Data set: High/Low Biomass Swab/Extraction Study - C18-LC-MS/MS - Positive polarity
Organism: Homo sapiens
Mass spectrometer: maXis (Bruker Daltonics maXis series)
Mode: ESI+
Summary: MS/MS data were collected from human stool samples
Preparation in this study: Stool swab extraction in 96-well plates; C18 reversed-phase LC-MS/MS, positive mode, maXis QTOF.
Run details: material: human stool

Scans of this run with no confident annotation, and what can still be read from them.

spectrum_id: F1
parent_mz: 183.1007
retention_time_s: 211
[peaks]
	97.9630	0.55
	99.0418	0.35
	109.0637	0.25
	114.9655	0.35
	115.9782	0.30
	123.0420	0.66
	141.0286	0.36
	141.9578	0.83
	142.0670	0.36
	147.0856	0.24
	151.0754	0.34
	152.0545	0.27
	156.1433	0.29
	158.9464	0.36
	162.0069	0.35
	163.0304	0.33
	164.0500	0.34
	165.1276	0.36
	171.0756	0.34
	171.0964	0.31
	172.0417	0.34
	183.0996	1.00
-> Neutral losses: CH4O to 151.0754. No formula scored well. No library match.

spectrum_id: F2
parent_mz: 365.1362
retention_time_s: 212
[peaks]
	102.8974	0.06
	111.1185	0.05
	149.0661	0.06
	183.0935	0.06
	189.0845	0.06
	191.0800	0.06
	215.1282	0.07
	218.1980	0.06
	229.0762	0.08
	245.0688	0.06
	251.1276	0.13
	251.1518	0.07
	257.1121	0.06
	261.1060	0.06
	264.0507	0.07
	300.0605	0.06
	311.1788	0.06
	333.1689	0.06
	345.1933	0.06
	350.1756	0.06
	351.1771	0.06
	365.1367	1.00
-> The ion is C20H22NaO5+. Another ion of the same compound would help confirm this.

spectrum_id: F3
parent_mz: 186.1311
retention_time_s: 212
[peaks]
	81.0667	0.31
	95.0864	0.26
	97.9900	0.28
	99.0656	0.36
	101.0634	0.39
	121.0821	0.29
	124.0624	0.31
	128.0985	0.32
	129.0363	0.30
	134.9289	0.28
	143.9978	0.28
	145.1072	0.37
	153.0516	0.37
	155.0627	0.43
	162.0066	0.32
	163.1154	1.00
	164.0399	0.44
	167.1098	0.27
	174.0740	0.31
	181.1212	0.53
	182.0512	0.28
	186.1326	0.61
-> Low-mass fragments fit 95.0864 C7H11+. No formula scored well. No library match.

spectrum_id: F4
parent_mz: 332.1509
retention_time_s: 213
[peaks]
	125.0987	0.08
	126.9893	0.09
	133.0831	0.07
	142.0979	0.07
	149.0605	1.00 C9H9O2+ (C9H13NO3 lost)
	150.0640	0.11
	155.0677	0.08
	157.0621	0.09
	174.1029	0.09
	182.0700	0.08
	197.0066	0.08
	213.0482	0.09
	227.0616	0.08
	238.1159	0.08
	240.1389	0.09 C16H18NO+ (C2H4O4 lost)
	250.0972	0.11
	253.1433	0.08
	285.1079	0.08
	287.1734	0.08
	319.0916	0.07
	325.1326	0.08
	332.1500	0.10 C18H22NO5+ precursor
-> Tentative composition C18H22NO5+. Confidence 0.81.

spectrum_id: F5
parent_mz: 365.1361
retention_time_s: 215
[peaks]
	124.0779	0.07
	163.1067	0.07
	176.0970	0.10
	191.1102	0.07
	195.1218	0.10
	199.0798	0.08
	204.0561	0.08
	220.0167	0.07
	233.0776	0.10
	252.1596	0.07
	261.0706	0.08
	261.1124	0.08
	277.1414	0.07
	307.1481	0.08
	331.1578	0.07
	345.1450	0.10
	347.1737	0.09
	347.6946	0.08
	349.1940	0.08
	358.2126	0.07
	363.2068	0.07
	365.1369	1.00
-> Tentative composition C20H22NaO5+. Another ion of the same compound would help confirm this.

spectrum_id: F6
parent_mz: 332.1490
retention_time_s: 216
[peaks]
	105.0338	0.09 C7H5O+
	118.0083	0.09
	121.0317	0.09
	123.1186	0.07
	127.1507	0.09
	134.0896	0.07
	149.0596	1.00 C9H9O2+ (C9H13NO3 lost)
	150.0677	0.08
	166.1269	0.08
	179.0059	0.08
	194.9442	0.08
	214.0797	0.15
	235.0975	0.08 C13H15O4+ (C5H7NO lost)
	247.0836	0.08
	250.1526	0.09
	252.1092	0.08
	277.2110	0.07
	279.1609	0.09
	282.0884	0.10
	293.0249	0.09
	300.1431	0.07
	319.1094	0.08
-> Tentative composition C18H22NO5+. Confidence 0.57.

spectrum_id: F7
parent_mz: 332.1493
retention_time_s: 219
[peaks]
	91.8961	0.11
	97.0280	0.10 C5H5O2+
	99.1170	0.09 C7H15+
	105.0327	0.13 C7H5O+
	109.1032	0.10
	142.1239	0.10 C8H16NO+ (C10H6O4 lost)
	149.0598	1.00 C9H9O2+ (C9H13NO3 lost)
	150.0631	0.26
	151.0828	0.14
	159.0643	0.10 C7H11O4+ (C11H11NO lost)
	163.0889	0.10
	181.0011	0.09
	183.0263	0.10
	205.0827	0.12
	231.1210	0.11
	232.0831	0.10
	265.0919	0.10
	295.1627	0.10
	301.1497	0.10
	308.7461	0.10
	309.9595	0.11
	332.1500	0.12 C18H22NO5+ precursor
-> Tentative composition C18H22NO5+. Confidence 0.54.
Ranked candidates for C18H18O5 [M+NH4]+: Diethylene glycol dibenzoate, O=C(OCCOCCOC(=O)c1ccccc1)c1ccccc1 16% | not listed 84%

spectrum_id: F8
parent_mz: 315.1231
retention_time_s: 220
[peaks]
	105.0330	0.22 C7H5O+
	107.0472	0.15
	146.0281	0.08
	146.0569	0.08
	149.0591	1.00 C9H9O2+ (C9H10O3 lost)
	149.0904	0.08
	150.0641	0.17
	157.0397	0.10
	169.0688	0.10
	169.0921	0.09
	185.0337	0.13
	189.1719	0.08
	213.0801	0.09
	225.1541	0.09
	234.0652	0.08
	240.7832	0.09
	249.0243	0.11
	257.0674	0.08
	283.1780	0.08
	291.0440	0.09
	306.1176	0.10
	313.0720	0.10
-> Tentative composition C18H19O5+. Confidence 0.54.
Ranked candidates for C18H18O5 [M+H]+: Diethylene glycol dibenzoate, O=C(OCCOCCOC(=O)c1ccccc1)c1ccccc1 43% | not listed 57%

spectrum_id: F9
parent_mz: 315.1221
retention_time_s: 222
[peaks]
	95.0891	0.07
	105.0331	0.19 C7H5O+
	107.0508	0.18
	115.0444	0.06
	121.0655	0.06 C8H9O+ (C10H10O4 lost)
	125.0609	0.06 C7H9O2+ (C11H10O3 lost)
	129.0679	0.07
	149.0600	1.00 C9H9O2+ (C9H10O3 lost)
	150.0624	0.14
	158.1203	0.06
	170.0707	0.08
	201.0144	0.06
	205.0812	0.06
	211.0938	0.06
	244.1825	0.07
	251.0895	0.07 C13H15O5+ (C5H4 lost)
	255.1011	0.06 C16H15O3+ (C2H4O2 lost)
	261.1284	0.06
	265.1015	0.07
	266.1384	0.07
	296.2018	0.06
	306.6813	0.07
-> Tentatively Diethylene glycol dibenzoate, O=C(OCCOCCOC(=O)c1ccccc1)c1ccccc1 or a related isomer (C18H18O5, [M+H]+). This scan alone may not settle the call. Confidence 0.53.
Ranked candidates for C18H18O5 [M+H]+: Diethylene glycol dibenzoate, O=C(OCCOCCOC(=O)c1ccccc1)c1ccccc1 31% | not listed 69%

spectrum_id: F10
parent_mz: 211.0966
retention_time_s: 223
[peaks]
	84.9610	0.07
	89.0613	0.06 C4H9O2+ (C7H6O2 lost)
	105.0346	0.23 C7H5O+ (C4H10O3 lost)
	109.1010	0.06 C8H13+ (C3H2O4 lost)
	114.0804	0.07
	116.9286	0.07
	132.0437	0.08
	149.0599	1.00 C9H9O2+ (C2H6O2 lost)
	150.0615	0.29
	158.0702	0.06
	160.0989	0.06
	163.0710	0.07
	169.9643	0.07
	177.0771	0.07
	179.1042	0.07
	182.0778	0.07
	188.0758	0.08
	190.0616	0.07
	193.0941	0.07
	195.1254	0.06
	201.1130	0.06
	211.0972	0.10 C11H15O4+ precursor
-> Likely formula C11H14O4 ([M+H]+, ion C11H15O4+). Confidence 0.81.
Ranked candidates for C11H14O4 [M+H]+: 2-(2-Hydroxyethoxy)ethyl benzoate, O=C(OCCOCCO)c1ccccc1 34% | not listed 66%

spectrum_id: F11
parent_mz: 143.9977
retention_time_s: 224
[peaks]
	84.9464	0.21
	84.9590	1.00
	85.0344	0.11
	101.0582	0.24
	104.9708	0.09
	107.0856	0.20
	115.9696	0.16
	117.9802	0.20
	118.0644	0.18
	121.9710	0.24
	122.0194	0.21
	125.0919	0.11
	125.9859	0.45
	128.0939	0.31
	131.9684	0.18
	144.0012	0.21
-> Neutral losses: H2O to 125.9859. No formula scored well. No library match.

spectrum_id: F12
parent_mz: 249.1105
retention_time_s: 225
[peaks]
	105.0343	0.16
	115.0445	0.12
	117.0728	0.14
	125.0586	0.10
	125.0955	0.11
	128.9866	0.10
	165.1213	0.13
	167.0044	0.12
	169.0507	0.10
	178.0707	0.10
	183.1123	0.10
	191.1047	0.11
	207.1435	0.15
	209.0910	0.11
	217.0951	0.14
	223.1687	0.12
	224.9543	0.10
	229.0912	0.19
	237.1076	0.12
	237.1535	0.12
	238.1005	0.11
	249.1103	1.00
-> The ion is C12H18NaO4+. Another ion of the same compound would help confirm this.

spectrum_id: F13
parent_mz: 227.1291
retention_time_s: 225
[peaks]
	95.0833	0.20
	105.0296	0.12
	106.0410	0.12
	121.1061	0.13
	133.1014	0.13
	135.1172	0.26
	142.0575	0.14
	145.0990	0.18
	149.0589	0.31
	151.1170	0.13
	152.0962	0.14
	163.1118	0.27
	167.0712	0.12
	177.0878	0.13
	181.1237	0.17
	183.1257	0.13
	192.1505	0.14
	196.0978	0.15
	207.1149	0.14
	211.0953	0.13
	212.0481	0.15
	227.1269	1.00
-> Tentative composition C12H19O4+. Some main peaks are unassigned, so the spectrum may be mixed.

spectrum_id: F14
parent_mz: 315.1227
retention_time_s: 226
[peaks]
	98.0589	0.06
	105.0330	0.16 C7H5O+
	149.0596	1.00 C9H9O2+ (C9H10O3 lost)
	149.0819	0.18 C6H13O4+ (C12H6O lost)
	150.0652	0.10
	173.0735	0.06
	186.1055	0.06
	187.1185	0.06
	192.0735	0.06
	195.0803	0.06 C14H11O+ (C4H8O4 lost)
	195.1053	0.06
	197.1434	0.08
	204.1073	0.06
	212.0830	0.06
	252.1692	0.07
	273.1512	0.06
	274.0325	0.07
	277.1515	0.06
	277.1780	0.06
	296.1370	0.08
	309.0607	0.06
	312.9033	0.06
-> Tentatively Diethylene glycol dibenzoate, O=C(OCCOCCOC(=O)c1ccccc1)c1ccccc1 or a related isomer (C18H18O5, [M+H]+). Confidence 0.57.
Ranked candidates for C18H18O5 [M+H]+: Diethylene glycol dibenzoate, O=C(OCCOCCOC(=O)c1ccccc1)c1ccccc1 43% | not listed 57%

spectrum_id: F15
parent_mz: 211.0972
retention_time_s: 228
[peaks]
	77.0365	0.09
	95.0872	0.08
	105.0335	0.37 C7H5O+ (C4H10O3 lost)
	125.9908	0.09
	130.0814	0.07
	136.0768	0.07
	138.0436	0.10
	149.0604	1.00 C9H9O2+ (C2H6O2 lost)
	150.0628	0.17
	151.0094	0.07
	167.0738	0.08
	168.0492	0.09
	170.1070	0.10
	183.0800	0.08
	189.0953	0.08
	190.0534	0.08
	192.0761	0.10
	192.0967	0.10
	195.1173	0.14
	200.0887	0.09
	200.1248	0.09
	209.0421	0.08
-> Tentative composition C11H15O4+. Confidence 0.81.
Ranked candidates for C11H14O4 [M+H]+: 2-(2-Hydroxyethoxy)ethyl benzoate, O=C(OCCOCCO)c1ccccc1 13% | not listed 87%

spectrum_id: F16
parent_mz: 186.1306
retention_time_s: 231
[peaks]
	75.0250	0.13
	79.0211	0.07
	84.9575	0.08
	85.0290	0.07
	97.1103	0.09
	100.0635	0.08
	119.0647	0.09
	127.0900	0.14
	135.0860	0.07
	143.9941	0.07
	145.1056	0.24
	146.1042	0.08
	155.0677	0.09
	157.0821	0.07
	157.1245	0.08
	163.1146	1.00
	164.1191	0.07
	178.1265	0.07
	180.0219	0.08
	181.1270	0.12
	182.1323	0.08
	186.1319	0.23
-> No formula scored well. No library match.

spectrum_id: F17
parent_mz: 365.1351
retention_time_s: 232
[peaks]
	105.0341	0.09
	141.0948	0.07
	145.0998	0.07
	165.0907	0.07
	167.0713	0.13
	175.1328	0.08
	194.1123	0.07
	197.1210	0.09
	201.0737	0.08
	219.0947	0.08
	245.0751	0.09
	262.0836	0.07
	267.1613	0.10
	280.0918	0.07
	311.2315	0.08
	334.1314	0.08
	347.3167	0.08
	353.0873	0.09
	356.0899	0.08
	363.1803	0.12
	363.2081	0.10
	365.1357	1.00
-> The ion is C20H22NaO5+. Another ion of the same compound would help confirm this.

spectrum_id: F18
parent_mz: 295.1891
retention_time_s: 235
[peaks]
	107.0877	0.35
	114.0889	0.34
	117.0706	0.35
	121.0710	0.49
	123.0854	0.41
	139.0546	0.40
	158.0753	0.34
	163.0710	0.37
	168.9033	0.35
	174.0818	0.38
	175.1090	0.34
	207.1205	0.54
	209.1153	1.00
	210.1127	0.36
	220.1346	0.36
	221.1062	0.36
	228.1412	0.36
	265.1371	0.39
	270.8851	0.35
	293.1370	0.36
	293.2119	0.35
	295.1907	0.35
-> Tentative composition C17H27O4+. This scan alone may not settle the call. Some main peaks are unassigned, so the spectrum may be mixed.

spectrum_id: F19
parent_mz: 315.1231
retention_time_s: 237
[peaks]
	96.9791	0.07
	97.0633	0.11
	105.0349	0.17 C7H5O+
	106.0381	0.05
	148.9958	0.07
	149.0602	1.00 C9H9O2+ (C9H10O3 lost)
	150.0634	0.15
	151.0658	0.06
	160.9910	0.06
	191.0746	0.05
	192.0735	0.06
	204.0847	0.07
	213.8994	0.07
	225.0738	0.06
	227.0677	0.07
	247.0806	0.08
	258.1174	0.05
	273.1037	0.08
	290.1461	0.06
	295.1970	0.05
	295.2345	0.06
	305.1029	0.06
-> Tentative composition C18H19O5+. Confidence 0.58.
Ranked candidates for C18H18O5 [M+H]+: Diethylene glycol dibenzoate, O=C(OCCOCCOC(=O)c1ccccc1)c1ccccc1 40% | not listed 60%

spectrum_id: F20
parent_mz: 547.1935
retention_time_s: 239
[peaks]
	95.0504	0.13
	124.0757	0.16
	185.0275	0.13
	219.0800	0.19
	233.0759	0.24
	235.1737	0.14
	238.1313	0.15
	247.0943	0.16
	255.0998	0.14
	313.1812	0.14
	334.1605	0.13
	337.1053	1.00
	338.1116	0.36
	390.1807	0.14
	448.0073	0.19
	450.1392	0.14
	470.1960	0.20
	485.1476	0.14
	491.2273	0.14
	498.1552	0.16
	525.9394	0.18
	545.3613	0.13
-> Low-mass fragments fit 95.0504 C6H7O+. No formula scored well. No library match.

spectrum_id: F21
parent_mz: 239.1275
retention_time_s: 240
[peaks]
	81.0094	0.08
	105.0342	0.57 C7H5O+ (C6H14O3 lost)
	125.9831	0.12
	127.0117	0.10
	157.9680	0.09
	163.0749	1.00 C10H11O2+ (C3H8O2 lost)
	164.0793	0.15
	167.0945	0.09
	168.0905	0.12
	175.0644	0.10
	178.1186	0.08
	180.0022	0.10
	180.1169	0.08
	199.0574	0.08
	206.0834	0.11
	209.0882	0.09
	210.1072	0.09
	218.0630	0.10
	219.0874	0.08
	220.0670	0.09
	228.1054	0.10
	232.2256	0.08
-> Likely formula C13H18O4 ([M+H]+, ion C13H19O4+). Class: Benzene and substituted derivatives. This scan alone may not settle the call. Confidence 0.93.
Ranked candidates for C13H18O4 [M+H]+: 1-(2-hydroxypropoxy)propan-2-yl benzoate, CC(O)COCC(C)OC(=O)c1ccccc1 30% | 3-(3-hydroxypropoxy)propyl benzoate, O=C(OCCCOCCCO)c1ccccc1 11% | 2-(2-hydroxypropoxy)propyl benzoate, CC(O)COC(C)COC(=O)c1ccccc1 5% | 1-(1-hydroxypropan-2-yloxy)propan-2-yl benzoate, CC(CO)OCC(C)OC(=O)c1ccccc1 5% | 2-(1-hydroxypropan-2-yloxy)propyl benzoate, CC(CO)OC(C)COC(=O)c1ccccc1 3% | not listed 46%

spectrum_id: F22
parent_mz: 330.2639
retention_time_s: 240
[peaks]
	93.0682	0.11
	144.1384	0.20 C8H18NO+ (C10H18O3 lost)
	149.0594	1.00 C9H9O2+ (C9H27NO2 lost)
	149.0929	0.12
	151.1122	0.09 C10H15O+ (C8H21NO3 lost)
	158.1529	0.08 C9H20NO+ (C9H16O3 lost)
	167.0688	0.10
	167.1150	0.12
	177.1487	0.09 C9H21O3+ (C9H15NO lost)
	184.1318	0.38 C10H18NO2+ (C8H18O2 lost)
	202.1396	0.09
	203.1399	0.10
	209.1227	0.11
	216.0419	0.09
	232.1135	0.10
	249.1474	0.10
	260.1047	0.09
	266.1094	0.09
	269.1114	0.09
	296.2602	0.09
	311.1824	0.09
	330.2647	0.39 C18H36NO4+ precursor
-> Tentative composition C18H36NO4+. Confidence 0.85.
